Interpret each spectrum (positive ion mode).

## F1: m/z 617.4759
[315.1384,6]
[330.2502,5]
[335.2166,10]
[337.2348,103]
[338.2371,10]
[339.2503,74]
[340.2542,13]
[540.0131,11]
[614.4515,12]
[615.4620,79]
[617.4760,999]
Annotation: C36H66NaO6+; most likely C36H66O6 as [M+Na]+. No structure assigned. (p = 0.84). RT = 346 s.
Peak formulas, by exact mass: 335.2166 = C18H32NaO4+; 617.4760 = C36H66NaO6+ (precursor)

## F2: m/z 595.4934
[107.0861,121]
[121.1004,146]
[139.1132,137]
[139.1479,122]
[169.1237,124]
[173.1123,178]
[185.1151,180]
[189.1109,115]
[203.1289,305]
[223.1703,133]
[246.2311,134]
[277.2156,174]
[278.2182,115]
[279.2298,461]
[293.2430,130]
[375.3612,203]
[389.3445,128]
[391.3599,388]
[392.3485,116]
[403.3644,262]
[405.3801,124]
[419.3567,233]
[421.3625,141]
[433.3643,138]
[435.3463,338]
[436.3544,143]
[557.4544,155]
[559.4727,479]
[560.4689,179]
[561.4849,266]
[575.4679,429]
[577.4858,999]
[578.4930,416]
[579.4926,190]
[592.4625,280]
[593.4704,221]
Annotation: Ion formula probably C36H67O6+. (p = 0.76). RT = 340 s.
Peak formulas, by exact mass: 107.0861 = C8H11+; 121.1004 = C9H13+; 139.1132 = C9H15O+; 139.1479 = C10H19+; 169.1237 = C10H17O2+; 185.1151 = C10H17O3+; 189.1109 = C9H17O4+; 203.1289 = C10H19O4+; 223.1703 = C14H23O2+; 277.2156 = C18H29O2+; 279.2298 = C18H31O2+; 375.3612 = C26H47O+; 389.3445 = C26H45O2+; 391.3599 = C26H47O2+; 419.3567 = C27H47O3+; 433.3643 = C28H49O3+; 435.3463 = C27H47O4+; 559.4727 = C36H63O4+ (loss of 2 H2O); 577.4858 = C36H65O5+ (loss of H2O)

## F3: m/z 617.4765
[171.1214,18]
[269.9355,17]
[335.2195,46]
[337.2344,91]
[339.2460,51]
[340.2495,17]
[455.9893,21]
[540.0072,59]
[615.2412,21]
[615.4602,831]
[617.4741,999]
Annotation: Ion formula probably C36H66NaO6+. This scan alone may not settle the call. RT = 343 s

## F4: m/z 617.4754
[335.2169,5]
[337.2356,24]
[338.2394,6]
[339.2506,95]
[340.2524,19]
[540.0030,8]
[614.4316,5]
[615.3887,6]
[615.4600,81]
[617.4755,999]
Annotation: C36H66NaO6+; most likely C36H66O6 as [M+Na]+. No structure assigned. (p = 0.83). RT = 345 s.
Peak formulas, by exact mass: 335.2169 = C18H32NaO4+; 617.4755 = C36H66NaO6+ (precursor)

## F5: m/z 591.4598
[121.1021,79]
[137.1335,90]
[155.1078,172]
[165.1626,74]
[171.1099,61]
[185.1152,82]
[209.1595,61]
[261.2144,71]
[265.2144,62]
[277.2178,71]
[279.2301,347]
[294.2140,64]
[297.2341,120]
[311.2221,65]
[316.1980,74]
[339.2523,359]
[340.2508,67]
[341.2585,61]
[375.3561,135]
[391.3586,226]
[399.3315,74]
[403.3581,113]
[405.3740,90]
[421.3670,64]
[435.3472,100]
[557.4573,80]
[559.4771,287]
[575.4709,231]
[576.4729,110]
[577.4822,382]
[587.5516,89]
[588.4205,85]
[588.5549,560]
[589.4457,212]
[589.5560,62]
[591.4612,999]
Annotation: Ion formula probably C36H63O6+. This scan alone may not settle the call. RT = 341 s

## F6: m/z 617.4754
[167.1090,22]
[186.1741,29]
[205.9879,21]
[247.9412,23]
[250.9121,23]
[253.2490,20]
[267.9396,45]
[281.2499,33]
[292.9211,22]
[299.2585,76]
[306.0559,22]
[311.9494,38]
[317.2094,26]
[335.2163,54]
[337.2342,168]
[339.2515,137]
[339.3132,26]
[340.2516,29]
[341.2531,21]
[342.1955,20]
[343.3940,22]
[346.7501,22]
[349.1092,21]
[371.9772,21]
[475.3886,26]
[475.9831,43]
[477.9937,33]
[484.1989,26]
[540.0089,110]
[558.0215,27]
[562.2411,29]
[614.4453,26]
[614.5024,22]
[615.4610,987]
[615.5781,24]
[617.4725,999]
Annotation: Ion formula probably C36H66NaO6+. RT = 341 s

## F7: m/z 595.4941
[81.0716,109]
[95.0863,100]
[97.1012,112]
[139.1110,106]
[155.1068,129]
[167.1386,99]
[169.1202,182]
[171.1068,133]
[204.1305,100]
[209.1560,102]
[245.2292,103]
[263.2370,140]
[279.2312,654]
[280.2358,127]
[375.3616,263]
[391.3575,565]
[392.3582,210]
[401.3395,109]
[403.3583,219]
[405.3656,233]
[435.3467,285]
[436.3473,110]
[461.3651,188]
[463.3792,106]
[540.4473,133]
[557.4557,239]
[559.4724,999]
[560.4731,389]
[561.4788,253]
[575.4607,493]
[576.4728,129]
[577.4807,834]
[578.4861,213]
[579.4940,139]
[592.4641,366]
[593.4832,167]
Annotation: Ion formula probably C36H67O6+. (p = 0.76). RT = 342 s.
Peak formulas, by exact mass: 81.0716 = C6H9+; 95.0863 = C7H11+; 97.1012 = C7H13+; 139.1110 = C9H15O+; 155.1068 = C9H15O2+; 209.1560 = C13H21O2+; 245.2292 = C18H29+; 263.2370 = C18H31O+; 279.2312 = C18H31O2+; 375.3616 = C26H47O+; 391.3575 = C26H47O2+; 403.3583 = C27H47O2+; 435.3467 = C27H47O4+; 463.3792 = C29H51O4+; 559.4724 = C36H63O4+ (loss of 2 H2O); 577.4807 = C36H65O5+ (loss of H2O)

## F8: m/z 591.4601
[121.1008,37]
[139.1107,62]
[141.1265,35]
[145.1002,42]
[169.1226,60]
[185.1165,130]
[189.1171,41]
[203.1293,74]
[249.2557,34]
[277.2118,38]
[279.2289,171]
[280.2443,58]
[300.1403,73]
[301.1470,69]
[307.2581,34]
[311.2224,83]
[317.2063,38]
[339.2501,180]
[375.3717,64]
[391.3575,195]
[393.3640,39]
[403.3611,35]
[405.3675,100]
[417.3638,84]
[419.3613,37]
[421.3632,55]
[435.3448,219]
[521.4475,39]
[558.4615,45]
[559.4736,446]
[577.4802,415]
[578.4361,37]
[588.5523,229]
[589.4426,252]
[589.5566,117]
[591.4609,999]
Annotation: Ion formula probably C36H63O6+. This scan alone may not settle the call. RT = 345 s

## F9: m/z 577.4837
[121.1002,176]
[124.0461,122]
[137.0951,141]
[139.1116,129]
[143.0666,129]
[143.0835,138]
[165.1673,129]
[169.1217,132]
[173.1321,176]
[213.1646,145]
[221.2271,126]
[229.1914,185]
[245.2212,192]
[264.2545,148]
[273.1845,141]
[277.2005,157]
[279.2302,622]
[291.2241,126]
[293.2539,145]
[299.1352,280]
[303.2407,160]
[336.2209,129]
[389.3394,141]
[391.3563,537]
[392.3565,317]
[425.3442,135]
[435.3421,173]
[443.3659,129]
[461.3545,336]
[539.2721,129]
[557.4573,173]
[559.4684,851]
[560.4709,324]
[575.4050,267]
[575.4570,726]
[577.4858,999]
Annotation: Ion formula probably C36H65O5+. This scan alone may not settle the call. RT = 345 s

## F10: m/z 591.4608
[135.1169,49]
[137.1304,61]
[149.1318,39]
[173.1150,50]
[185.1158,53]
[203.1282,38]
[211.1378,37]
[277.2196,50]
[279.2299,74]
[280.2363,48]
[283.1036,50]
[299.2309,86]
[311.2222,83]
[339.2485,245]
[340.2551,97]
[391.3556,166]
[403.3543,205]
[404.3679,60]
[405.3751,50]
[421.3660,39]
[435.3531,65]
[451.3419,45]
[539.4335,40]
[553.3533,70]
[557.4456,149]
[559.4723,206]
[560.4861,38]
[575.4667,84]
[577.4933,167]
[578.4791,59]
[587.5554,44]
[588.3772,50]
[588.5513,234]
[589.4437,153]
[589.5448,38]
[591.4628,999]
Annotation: Ion formula probably C36H63O6+. This scan alone may not settle the call. RT = 342 s

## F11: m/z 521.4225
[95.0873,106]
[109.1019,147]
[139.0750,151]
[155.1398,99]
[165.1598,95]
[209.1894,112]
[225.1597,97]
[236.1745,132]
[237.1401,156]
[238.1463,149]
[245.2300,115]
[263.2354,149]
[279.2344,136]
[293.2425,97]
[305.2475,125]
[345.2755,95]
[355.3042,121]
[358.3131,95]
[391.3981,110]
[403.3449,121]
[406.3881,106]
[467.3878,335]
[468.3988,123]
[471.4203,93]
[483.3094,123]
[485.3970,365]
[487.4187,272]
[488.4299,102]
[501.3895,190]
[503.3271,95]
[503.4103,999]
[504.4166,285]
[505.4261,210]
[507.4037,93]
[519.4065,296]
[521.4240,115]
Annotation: Mass differences fit H2O to 503.4103, 2 H2O to 485.3970, 3 H2O to 467.3878. Ranked ion formulas (unconfirmed): C32H57O5+ (score 0.88, explains 84%). The first would be C32H56O5 as [M+H]+. If C32H57O5+: main product ions: 507.4037 C31H55O5+, 503.4103 C32H55O4+, 485.3970 C32H53O3+, 467.3878 C32H51O2+, 403.3449 C23H47O5+, 391.3981 C27H51O+, 345.2755 C23H37O2+, 305.2475 C20H33O2+, 279.2344 C18H31O2+, 263.2354 C18H31O+, 209.1894 C14H25O+, 139.0750 C8H11O2+, 109.1019 C8H13+, 95.0873 C7H11+. RT = 339 s

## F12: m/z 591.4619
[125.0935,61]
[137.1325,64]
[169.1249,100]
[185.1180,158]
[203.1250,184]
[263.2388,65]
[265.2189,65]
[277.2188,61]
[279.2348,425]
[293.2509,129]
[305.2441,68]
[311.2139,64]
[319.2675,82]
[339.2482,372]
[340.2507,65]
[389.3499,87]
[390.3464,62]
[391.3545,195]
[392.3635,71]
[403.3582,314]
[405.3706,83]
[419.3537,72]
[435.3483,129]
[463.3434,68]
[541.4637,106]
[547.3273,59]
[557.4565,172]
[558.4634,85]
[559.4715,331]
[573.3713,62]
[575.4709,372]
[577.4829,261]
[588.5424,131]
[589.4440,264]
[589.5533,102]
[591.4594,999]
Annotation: Ion formula probably C36H63O6+. Another ion of the same compound would help confirm this. RT = 343 s

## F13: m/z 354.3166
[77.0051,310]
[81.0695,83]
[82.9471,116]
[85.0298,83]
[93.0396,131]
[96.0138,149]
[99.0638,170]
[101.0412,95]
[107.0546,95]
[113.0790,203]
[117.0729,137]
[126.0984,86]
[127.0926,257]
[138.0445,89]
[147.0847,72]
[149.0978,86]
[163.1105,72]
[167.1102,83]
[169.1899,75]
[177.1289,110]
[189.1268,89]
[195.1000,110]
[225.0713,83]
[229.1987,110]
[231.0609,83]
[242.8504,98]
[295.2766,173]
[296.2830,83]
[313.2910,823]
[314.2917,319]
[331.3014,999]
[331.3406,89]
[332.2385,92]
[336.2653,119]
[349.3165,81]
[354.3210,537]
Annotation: Small ions: 85.0298 C4H5O2+. RT = 339 s

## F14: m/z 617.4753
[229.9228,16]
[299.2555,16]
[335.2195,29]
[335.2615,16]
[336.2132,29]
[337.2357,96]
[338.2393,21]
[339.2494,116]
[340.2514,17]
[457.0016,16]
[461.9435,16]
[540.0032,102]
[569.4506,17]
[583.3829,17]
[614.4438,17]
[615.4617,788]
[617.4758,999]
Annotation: Ion formula probably C36H66NaO6+. RT = 342 s

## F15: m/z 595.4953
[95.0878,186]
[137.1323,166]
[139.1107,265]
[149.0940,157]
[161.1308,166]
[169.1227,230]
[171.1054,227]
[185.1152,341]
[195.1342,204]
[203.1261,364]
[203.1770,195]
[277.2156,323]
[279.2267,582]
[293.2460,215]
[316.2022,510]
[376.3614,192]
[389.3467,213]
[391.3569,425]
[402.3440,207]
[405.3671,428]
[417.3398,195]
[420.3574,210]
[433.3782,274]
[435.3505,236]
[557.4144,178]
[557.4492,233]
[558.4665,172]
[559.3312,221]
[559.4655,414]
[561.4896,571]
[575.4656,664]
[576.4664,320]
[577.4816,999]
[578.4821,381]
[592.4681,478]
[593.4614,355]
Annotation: Ion formula probably C36H67O6+. RT = 339 s

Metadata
Species: Homo sapiens
Instrument: maXis
Preparation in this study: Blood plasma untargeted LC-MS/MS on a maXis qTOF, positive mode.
Sample: clinical group: after antibiotics; treatment: probe drugs (omeprazole, dextromethorphan, caffeine, midazolam); time: 300 min after dosing; method: LC-MS/MS positive mode maXis; material: blood plasma
Title: INN - Drug Metabolism Blood
Repository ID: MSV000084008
